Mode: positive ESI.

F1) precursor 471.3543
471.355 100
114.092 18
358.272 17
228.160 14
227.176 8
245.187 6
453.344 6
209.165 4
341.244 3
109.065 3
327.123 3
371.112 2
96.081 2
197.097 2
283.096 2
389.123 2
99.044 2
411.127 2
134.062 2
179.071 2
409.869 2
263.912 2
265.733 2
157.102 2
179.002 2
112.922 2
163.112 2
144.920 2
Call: Precursor loses H2O to 453.344. [M+H]+ of C24H46N4O5; best candidate, uncertain: NCCCCCC(=O)NCCCCCC(=O)NCCCCCC(=O)NCCCCCC(=O)O. A better scan would help confirm this. Retention 4.0 min.
Chance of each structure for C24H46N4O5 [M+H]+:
- NCCCCCC(=O)NCCCCCC(=O)NCCCCCC(=O)NCCCCCC(=O)O, p=0.58
- something else, p=0.42

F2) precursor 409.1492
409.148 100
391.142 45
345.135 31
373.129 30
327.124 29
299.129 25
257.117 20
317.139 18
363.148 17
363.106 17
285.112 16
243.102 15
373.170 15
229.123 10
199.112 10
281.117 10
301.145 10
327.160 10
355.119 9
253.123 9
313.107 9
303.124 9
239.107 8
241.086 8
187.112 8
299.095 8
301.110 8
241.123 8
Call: Precursor loses 2 H2O to 373.129. C20H25O9+; most likely C20H24O9 as [M+H]+. No structure assigned. Retention 4.1 min.

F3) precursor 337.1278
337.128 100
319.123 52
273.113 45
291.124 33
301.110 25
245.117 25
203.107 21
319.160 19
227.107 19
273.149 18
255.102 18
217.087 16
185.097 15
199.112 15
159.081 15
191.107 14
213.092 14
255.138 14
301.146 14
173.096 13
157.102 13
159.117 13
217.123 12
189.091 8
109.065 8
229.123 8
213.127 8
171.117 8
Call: Precursor loses CH2O2 + H2O to 273.113. Peaks explained: 273.113 C16H17O4+, 255.102 C16H15O3+, 245.117 C15H17O3+, 227.107 C15H15O2+, 217.087 C13H13O3+, 203.107 C13H15O2+. Composition C17H21O7+; not identified further. Retention 4.1 min.

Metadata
Source given for the study: environmental samples
MS platform: Q-Exactive
Preparation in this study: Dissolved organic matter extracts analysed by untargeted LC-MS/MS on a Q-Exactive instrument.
Sample: method: Q-Exactive LC-MS/MS; material: seawater dissolved organic matter extract
Data set: DOM Scripps Pier - 02162016
Repository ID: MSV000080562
